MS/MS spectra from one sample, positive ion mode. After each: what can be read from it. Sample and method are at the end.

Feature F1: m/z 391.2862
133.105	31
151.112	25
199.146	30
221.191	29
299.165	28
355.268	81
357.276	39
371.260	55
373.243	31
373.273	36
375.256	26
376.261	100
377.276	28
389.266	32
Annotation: Composition C24H39O4+; not identified further. Elutes at 371 s.

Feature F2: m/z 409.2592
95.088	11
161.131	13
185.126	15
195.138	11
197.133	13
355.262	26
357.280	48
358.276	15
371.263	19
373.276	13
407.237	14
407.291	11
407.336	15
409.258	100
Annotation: Tentative composition C23H37O6+. Another ion of the same compound would help confirm this. Much of the strong signal is not assigned to this ion. Elutes at 368 s.

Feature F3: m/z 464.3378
90.058	9
147.117	8	C11H15+
159.118	7	C12H15+
161.135	10	C12H17+
175.114	7	C12H15O+
183.116	7
203.142	12
215.185	9
321.265	11	C17H37O5+
428.318	100	C27H42NO3+
429.322	30
430.328	11
446.328	30	C27H44NO4+
462.259	10
Annotation: Ion C27H46NO5+, likely [M+H]+ of C27H45NO5; structure open. Class: Steroids and steroid derivatives. Estimated probability 0.79. Elutes at 369 s.

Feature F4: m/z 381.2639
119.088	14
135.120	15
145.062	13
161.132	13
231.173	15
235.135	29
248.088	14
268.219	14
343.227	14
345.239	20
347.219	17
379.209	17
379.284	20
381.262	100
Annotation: Tentative composition C22H37O5+. Elutes at 381 s.

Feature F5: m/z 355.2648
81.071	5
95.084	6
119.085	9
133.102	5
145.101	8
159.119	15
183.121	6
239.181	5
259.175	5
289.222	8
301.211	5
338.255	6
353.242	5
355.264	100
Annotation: Tentative composition C24H35O2+. Elutes at 388 s.

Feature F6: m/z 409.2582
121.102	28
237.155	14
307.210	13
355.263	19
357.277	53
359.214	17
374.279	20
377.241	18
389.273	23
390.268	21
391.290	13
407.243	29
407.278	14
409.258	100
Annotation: Tentative composition C23H37O6+. Another ion of the same compound would help confirm this. Much of the strong signal is not assigned to this ion. Elutes at 370 s.

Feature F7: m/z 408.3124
159.120	14
173.131	13
309.260	13	C23H33+
337.250	22
355.263	100	C24H35O2+
356.272	13
373.275	97	C24H37O3+
374.280	25
375.281	15
389.269	31
391.285	84	C24H39O4+
392.287	32
406.233	15
408.313	19	precursor
Annotation: Composition C24H42NO4+; not identified further. Class: Steroids and steroid derivatives. This scan alone may not settle the call. Estimated probability 0.98. Elutes at 384 s.

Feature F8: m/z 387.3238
115.088	21	C5H11N2O+
116.071	20	C5H10NO2+
145.102	53	C11H13+
147.118	22	C11H15+
199.149	17	C15H19+
201.164	28	C15H21+
213.163	19	C11H21N2O2+
215.181	27
309.258	89	C18H33N2O2+
337.252	26
355.266	100
371.261	30
373.278	49
387.328	46	precursor
Annotation: Tentative composition C21H43N2O4+. Estimated probability 0.81. Elutes at 382 s.

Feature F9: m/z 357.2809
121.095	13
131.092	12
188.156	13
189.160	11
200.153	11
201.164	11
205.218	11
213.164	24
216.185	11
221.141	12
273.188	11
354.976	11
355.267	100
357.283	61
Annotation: Composition C24H37O2+; not identified further. This scan alone may not settle the call. Elutes at 386 s.

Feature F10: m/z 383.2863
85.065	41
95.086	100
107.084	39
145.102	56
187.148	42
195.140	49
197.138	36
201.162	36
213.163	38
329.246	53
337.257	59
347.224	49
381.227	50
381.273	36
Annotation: Small ions: 145.102 C11H13+. Formula: undetermined. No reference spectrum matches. Elutes at 392 s.

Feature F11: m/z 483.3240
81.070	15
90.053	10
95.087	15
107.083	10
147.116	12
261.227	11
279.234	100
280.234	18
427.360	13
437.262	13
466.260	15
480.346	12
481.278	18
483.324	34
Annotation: Small ions: 95.087 C7H11+. Formula: undetermined. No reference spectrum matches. Elutes at 372 s.

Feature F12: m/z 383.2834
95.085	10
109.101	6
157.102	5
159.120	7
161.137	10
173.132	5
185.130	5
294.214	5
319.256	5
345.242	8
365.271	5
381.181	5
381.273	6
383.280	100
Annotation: Tentative composition C22H39O5+. This scan alone may not settle the call. Elutes at 393 s.

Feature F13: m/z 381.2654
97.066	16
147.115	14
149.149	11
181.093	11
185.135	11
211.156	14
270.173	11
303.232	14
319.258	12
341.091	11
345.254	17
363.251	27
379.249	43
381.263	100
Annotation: Tentative composition C22H37O5+. This scan alone may not settle the call. Elutes at 383 s.

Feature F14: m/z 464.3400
75.026	10
90.055	12	C3H8NO2+
187.149	11	C14H19+
339.263	16
428.318	100	C27H42NO3+
429.321	18
430.314	24
431.320	11
446.331	37	C27H44NO4+
447.318	18
448.294	10
448.320	11
462.252	15
462.296	14
Annotation: Tentatively Ala-DCA, CC(NC(=O)CCC(C)C1CCC2C3CCC4CC(O)CCC4(C)C3CC(O)C12C)C(=O)O or a related isomer (C27H45NO5, [M+H]+). Class: Steroids and steroid derivatives. Estimated probability 0.58. Elutes at 367 s.

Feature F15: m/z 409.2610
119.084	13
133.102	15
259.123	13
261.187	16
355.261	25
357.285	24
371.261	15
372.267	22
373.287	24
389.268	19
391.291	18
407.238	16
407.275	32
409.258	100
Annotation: Tentative composition C23H37O6+. Another ion of the same compound would help confirm this. Much of the strong signal is not assigned to this ion. Elutes at 365 s.

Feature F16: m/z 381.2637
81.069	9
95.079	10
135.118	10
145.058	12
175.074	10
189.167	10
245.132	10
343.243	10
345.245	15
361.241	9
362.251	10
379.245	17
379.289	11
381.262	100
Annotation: Tentative composition C22H37O5+. This scan alone may not settle the call. Elutes at 383 s.

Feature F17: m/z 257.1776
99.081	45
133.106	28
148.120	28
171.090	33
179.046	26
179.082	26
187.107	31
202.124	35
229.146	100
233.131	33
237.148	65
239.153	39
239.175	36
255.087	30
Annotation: Tentative composition C14H25O4+. This scan alone may not settle the call. Much of the strong signal is not assigned to this ion. Elutes at 374 s.

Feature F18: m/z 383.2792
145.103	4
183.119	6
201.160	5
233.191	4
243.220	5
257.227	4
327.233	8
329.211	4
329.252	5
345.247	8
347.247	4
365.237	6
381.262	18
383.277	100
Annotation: Formula: undetermined. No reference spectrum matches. Elutes at 387 s.

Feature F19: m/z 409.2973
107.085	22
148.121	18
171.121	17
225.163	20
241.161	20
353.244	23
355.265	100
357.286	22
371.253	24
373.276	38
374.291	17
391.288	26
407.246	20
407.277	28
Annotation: Tentative composition C24H41O5+. Elutes at 363 s.

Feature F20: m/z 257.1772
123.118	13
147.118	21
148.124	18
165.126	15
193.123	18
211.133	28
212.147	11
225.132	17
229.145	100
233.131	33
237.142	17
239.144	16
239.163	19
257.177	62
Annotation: Neutral losses: C2H4 to 229.145. Small ions: 123.118 C9H15+. Formula: undetermined. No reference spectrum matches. Elutes at 369 s.

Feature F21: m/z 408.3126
145.102	8	C11H13+
147.117	8	C11H15+
161.134	9	C12H17+
309.259	42	C23H33+
319.245	8	C24H31+
337.257	8	C24H33O+
355.265	79	C24H35O2+
356.269	9
357.281	7
371.256	8
373.279	73	C24H37O3+
374.279	23
391.283	100	C24H39O4+
392.292	10
Annotation: Tentatively 12-Ketolithocholic acid, CC(CCC(=O)O)C1CCC2C3CCC4CC(O)CCC4(C)C3CC(=O)C12C (C24H38O4, [M+NH4]+). Class: Steroids and steroid derivatives. Estimated probability 0.55. Elutes at 383 s.
Ranked candidates for C24H38O4 [M+NH4]+: 12-Ketolithocholic acid, CC(CCC(=O)O)C1CCC2C3CCC4CC(O)CCC4(C)C3CC(=O)C12C (0.55); 7beta-Hydroxy-12-oxo-5beta-cholan-24-oic Acid, CC(CCC(=O)O)C1CCC2C3C(O)CC4CCCCC4(C)C3CC(=O)C12C (0.07); 3a,7k-chenodeoxy-cholic-acid, CC(CCC(=O)O)C1CCC2C3C(=O)CC4CC(O)CCC4(C)C3CCC12C (0.06); something else (0.32)

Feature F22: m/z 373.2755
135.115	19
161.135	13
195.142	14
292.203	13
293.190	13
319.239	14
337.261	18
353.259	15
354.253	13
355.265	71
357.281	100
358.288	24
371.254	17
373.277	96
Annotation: Composition C24H37O3+; not identified further. Elutes at 365 s.

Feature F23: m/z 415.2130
119.085	100	C9H11+
120.089	15
123.045	7	C7H7O2+
129.056	8	C6H9O3+
133.068	6
135.079	6
174.096	8
241.748	6
281.135	9	C22H17+
361.238	7
413.267	78
413.339	7
413.379	8
415.215	15	precursor
Annotation: Ion C24H31O6+, likely [M+H]+ of C24H30O6; structure open. Estimated probability 0.79. Elutes at 388 s.

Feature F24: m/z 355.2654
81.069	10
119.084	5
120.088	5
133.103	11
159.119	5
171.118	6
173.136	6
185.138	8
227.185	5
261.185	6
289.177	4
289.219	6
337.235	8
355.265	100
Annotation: Tentative composition C24H35O2+. Elutes at 389 s.

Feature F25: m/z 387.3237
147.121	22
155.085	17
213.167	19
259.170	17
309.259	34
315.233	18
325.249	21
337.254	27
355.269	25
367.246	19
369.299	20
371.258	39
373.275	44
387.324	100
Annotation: Tentative composition C21H43N2O4+. This scan alone may not settle the call. Much of the strong signal is not assigned to this ion. Elutes at 385 s.

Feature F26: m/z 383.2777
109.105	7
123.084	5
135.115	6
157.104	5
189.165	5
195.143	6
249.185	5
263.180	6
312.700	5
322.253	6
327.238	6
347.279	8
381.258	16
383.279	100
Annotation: Tentative composition C22H39O5+. This scan alone may not settle the call. Elutes at 386 s.

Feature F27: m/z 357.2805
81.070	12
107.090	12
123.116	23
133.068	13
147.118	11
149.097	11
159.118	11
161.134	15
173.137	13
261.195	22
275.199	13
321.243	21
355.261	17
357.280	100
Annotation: Tentative composition C24H37O2+. Elutes at 366 s.

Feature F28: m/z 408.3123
145.105	6
215.179	8	C16H23+
309.260	22	C23H33+
337.253	11	C24H33O+
353.256	6
355.264	52	C24H35O2+
356.266	8
357.277	6
371.263	9
373.275	78	C24H37O3+
374.279	14
391.286	100	C24H39O4+
392.287	14
393.291	7
Annotation: Tentatively 12-Ketolithocholic acid, CC(CCC(=O)O)C1CCC2C3CCC4CC(O)CCC4(C)C3CC(=O)C12C (C24H38O4, [M+NH4]+). Class: Steroids and steroid derivatives. Estimated probability 0.54. Elutes at 382 s.
Ranked candidates for C24H38O4 [M+NH4]+: 12-Ketolithocholic acid, CC(CCC(=O)O)C1CCC2C3CCC4CC(O)CCC4(C)C3CC(=O)C12C (0.54); 7beta-Hydroxy-12-oxo-5beta-cholan-24-oic Acid, CC(CCC(=O)O)C1CCC2C3C(O)CC4CCCCC4(C)C3CC(=O)C12C (0.07); 3a,7k-chenodeoxy-cholic-acid, CC(CCC(=O)O)C1CCC2C3C(=O)CC4CC(O)CCC4(C)C3CCC12C (0.06); something else (0.33)

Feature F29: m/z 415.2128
99.044	12	C5H7O2+
107.085	10	C8H11+
119.087	100	C9H11+
120.089	10
133.102	12	C10H13+
135.082	29	C9H11O+
145.104	14
205.158	10
209.140	10	C9H21O5+
379.258	13
413.216	11
413.271	70
413.319	13
415.208	21
Annotation: Tentative composition C24H31O6+. Estimated probability 0.86. Elutes at 390 s.

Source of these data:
Organism: Mus musculus
Mass spectrometer: maXis
Preparation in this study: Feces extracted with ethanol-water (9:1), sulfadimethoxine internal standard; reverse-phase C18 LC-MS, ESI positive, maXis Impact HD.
Genotype: Cd8a knockout
Health: NASH, HCC, CD8KO
Method: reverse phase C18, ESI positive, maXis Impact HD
Extract: ethanol-water (9:1)
Material: feces
Strain: C57Bl/6
Time: 11 months
Antibiotics: none
Treatment: high-fat diet
Dataset: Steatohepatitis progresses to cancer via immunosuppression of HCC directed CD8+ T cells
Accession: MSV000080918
